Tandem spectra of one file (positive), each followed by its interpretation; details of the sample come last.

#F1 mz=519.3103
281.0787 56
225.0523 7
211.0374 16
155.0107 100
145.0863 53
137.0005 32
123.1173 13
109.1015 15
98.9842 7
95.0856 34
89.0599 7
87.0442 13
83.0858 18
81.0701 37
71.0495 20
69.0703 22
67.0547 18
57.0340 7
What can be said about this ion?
Small ions: 145.0863 C7H13O3+, 123.1173 C9H15+, 109.1015 C8H13+, 95.0856 C7H11+, 89.0599 C4H9O2+, 87.0442 C4H7O2+, 83.0858 C6H11+, 81.0701 C6H9+, 71.0495 C4H7O+, 69.0703 C5H9+, 67.0547 C5H7+, 57.0340 C3H5O+. RT = 6.2 min

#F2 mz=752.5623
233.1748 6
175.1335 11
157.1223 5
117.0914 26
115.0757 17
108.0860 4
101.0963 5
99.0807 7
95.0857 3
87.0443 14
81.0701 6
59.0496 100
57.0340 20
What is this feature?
Ranked ion formulas (unconfirmed): C50H74NO4+, score 0.40; C43H79NO7P+, score 0.10. Small ions: 117.0914 C6H13O2+, 115.0757 C6H11O2+, 101.0963 C6H13O+, 99.0807 C6H11O+, 87.0443 C4H7O2+, 81.0701 C6H9+, 59.0496 C3H7O+, 57.0340 C3H5O+. RT = 6.3 min

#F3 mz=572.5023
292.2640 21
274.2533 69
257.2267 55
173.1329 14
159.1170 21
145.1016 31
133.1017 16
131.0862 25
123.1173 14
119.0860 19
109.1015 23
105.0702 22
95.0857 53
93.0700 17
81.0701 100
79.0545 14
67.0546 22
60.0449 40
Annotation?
Ion formula probably C37H66NO3+. RT = 6.5 min.
Assigned peaks: 60.0449 = C2H6NO+; 67.0546 = C5H7+; 79.0545 = C6H7+; 81.0701 = C6H9+; 93.0700 = C7H9+; 95.0857 = C7H11+; 105.0702 = C8H9+; 109.1015 = C8H13+; 119.0860 = C9H11+; 123.1173 = C9H15+; 131.0862 = C10H11+; 133.1017 = C10H13+; 145.1016 = C11H13+; 159.1170 = C12H15+; 173.1329 = C13H17+; 257.2267 = C19H29+; 274.2533 = C19H32N+; 292.2640 = C19H34NO+

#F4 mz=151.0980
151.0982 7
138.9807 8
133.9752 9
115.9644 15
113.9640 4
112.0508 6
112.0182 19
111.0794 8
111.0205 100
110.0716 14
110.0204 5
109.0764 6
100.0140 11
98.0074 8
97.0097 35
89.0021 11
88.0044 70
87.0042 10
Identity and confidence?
Ion formula probably C7H11N4+. The call may need more than this one scan. Much of the strong signal is not assigned to this ion. RT = 6.5 min

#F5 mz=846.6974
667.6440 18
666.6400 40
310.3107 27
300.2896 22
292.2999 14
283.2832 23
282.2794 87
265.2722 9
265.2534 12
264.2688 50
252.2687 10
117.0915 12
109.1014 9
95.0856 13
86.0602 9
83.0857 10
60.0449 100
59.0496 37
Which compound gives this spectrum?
Small ions: 117.0915 C6H13O2+, 109.1014 C8H13+, 95.0856 C7H11+, 86.0602 C4H8NO+, 83.0857 C6H11+, 60.0449 C2H6NO+, 59.0496 C3H7O+. RT = 6.6 min

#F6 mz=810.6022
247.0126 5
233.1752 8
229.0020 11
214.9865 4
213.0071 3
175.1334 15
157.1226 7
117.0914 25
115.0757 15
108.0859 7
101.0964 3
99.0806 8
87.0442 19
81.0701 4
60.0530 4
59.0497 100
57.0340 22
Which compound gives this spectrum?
Small ions: 157.1226 C9H17O2+, 117.0914 C6H13O2+, 115.0757 C6H11O2+, 99.0806 C6H11O+, 87.0442 C4H7O2+, 59.0497 C3H7O+, 57.0340 C3H5O+. RT = 6.7 min

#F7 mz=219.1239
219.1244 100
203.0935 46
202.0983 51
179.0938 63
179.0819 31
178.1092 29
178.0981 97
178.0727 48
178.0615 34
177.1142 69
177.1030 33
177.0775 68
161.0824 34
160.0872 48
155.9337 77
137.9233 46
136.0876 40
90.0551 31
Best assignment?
Ion formula probably C11H15N4O+. The call may need more than this one scan. RT = 6.7 min.
Assigned peaks: 136.0876 = C7H10N3+ (loss of C4H5NO); 160.0872 = C9H10N3+ (loss of C2H5NO); 161.0824 = C8H9N4+ (loss of C3H6O); 177.0775 = C8H9N4O+ (loss of C3H6); 177.1030 = C10H13N2O+ (loss of CH2N2); 178.0981 = C9H12N3O+ (loss of C2H3N); 179.0938 = C8H11N4O+ (loss of C3H4); 202.0983 = C11H12N3O+ (loss of NH3); 203.0935 = C10H11N4O+ (loss of CH4); 219.1244 = C11H15N4O+ (precursor)

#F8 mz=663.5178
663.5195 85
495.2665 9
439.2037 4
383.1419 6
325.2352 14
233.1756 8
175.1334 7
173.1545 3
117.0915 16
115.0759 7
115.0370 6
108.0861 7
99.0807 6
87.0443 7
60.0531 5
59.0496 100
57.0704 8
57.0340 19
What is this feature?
Ranked ion formulas (unconfirmed): C38H72NaO7+, score 0.09. Small ions: 117.0915 C6H13O2+, 115.0759 C6H11O2+, 99.0807 C6H11O+, 87.0443 C4H7O2+, 59.0496 C3H7O+, 57.0704 C4H9+, 57.0340 C3H5O+. RT = 6.8 min

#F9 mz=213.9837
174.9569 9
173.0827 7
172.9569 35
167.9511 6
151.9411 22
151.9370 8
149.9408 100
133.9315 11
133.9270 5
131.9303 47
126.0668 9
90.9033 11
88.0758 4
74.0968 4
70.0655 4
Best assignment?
Reads as inorganic or metal-containing ion. RT = 6.8 min

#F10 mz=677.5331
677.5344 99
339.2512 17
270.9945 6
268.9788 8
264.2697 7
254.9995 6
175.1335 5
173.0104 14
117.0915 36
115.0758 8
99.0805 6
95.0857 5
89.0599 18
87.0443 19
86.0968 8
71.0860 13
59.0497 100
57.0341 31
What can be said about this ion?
Small ions: 117.0915 C6H13O2+, 115.0758 C6H11O2+, 99.0805 C6H11O+, 95.0857 C7H11+, 89.0599 C4H9O2+, 87.0443 C4H7O2+, 86.0968 C5H12N+, 71.0860 C5H11+, 59.0497 C3H7O+, 57.0341 C3H5O+. RT = 7.0 min

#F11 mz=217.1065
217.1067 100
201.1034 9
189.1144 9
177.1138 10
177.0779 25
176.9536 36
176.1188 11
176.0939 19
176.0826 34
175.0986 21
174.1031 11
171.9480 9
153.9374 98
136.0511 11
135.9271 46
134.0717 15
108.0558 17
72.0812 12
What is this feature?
Small ions: 134.0717 C7H8N3+, 108.0558 C5H6N3+, 72.0812 C4H10N+. RT = 7.1 min

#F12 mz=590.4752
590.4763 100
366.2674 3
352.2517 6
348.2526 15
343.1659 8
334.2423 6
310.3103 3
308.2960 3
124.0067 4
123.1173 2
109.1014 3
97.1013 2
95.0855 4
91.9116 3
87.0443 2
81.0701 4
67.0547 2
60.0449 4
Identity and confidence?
Small ions: 123.1173 C9H15+, 109.1014 C8H13+, 97.1013 C7H13+, 95.0855 C7H11+, 87.0443 C4H7O2+, 81.0701 C6H9+, 67.0547 C5H7+, 60.0449 C2H6NO+. RT = 7.2 min

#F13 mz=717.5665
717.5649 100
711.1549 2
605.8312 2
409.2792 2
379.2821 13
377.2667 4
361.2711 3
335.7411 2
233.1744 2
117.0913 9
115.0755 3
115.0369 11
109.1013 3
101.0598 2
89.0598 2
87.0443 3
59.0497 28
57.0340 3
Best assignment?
Small ions: 117.0913 C6H13O2+, 115.0755 C6H11O2+, 109.1013 C8H13+, 101.0598 C5H9O2+, 89.0598 C4H9O2+, 87.0443 C4H7O2+, 59.0497 C3H7O+, 57.0340 C3H5O+. RT = 7.5 min

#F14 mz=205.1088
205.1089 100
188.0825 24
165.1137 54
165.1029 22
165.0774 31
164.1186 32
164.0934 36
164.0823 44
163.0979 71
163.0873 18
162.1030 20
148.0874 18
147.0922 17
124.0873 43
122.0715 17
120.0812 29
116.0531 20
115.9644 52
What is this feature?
Ion formula probably C10H13N4O+. This ion alone may not settle the call. RT = 7.6 min.
Assigned peaks: 120.0812 = C8H10N+ (loss of C2H3N3O); 122.0715 = C6H8N3+ (loss of C4H5NO); 124.0873 = C6H10N3+ (loss of C4H3NO); 147.0922 = C9H11N2+ (loss of CH2N2O); 148.0874 = C8H10N3+ (loss of C2H3NO); 162.1030 = C9H12N3+ (loss of HNCO); 163.0873 = C9H11N2O+ (loss of CH2N2); 163.0979 = C8H11N4+ (loss of C2H2O); 164.0823 = C8H10N3O+ (loss of C2H3N); 165.0774 = C7H9N4O+ (loss of C3H4); 165.1029 = C9H13N2O+ (loss of CN2); 188.0825 = C10H10N3O+ (loss of NH3); 205.1089 = C10H13N4O+ (precursor)

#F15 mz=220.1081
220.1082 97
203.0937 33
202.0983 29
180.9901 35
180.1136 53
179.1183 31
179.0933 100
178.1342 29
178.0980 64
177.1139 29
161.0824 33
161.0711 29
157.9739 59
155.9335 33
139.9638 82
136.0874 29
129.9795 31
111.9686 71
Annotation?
Precursor loses H2O to 202.0983, C2H2O to 178.0980. Small ions: 161.0824 C8H9N4+, 136.0874 C7H10N3+. RT = 7.6 min

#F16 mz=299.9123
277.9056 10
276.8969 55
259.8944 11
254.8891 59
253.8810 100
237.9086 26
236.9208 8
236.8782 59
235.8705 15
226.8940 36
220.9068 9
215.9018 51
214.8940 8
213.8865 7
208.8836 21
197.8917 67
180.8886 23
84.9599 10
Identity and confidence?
Reads as inorganic or metal-containing ion. RT = 7.8 min

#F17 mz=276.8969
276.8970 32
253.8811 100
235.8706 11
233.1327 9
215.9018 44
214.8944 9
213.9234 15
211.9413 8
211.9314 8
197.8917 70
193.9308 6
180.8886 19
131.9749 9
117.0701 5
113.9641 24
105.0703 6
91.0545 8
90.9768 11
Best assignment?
Reads as inorganic or metal-containing ion. RT = 8.1 min

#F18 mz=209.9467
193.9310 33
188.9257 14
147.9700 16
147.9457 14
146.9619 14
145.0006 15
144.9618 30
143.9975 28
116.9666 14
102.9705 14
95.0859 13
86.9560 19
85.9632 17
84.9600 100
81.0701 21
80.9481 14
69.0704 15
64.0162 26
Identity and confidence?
No confident match or formula. RT = 8.5 min

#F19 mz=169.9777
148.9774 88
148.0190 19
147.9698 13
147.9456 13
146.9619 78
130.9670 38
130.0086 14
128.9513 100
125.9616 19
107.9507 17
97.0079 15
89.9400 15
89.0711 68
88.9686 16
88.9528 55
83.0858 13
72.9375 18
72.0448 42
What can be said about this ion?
Reads as inorganic or metal-containing ion. RT = 9.0 min

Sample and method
Sample origin: Mus musculus
MS platform: Q Exactive
Material: feces
Title: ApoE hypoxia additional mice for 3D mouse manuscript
Keywords: bile acids, murine
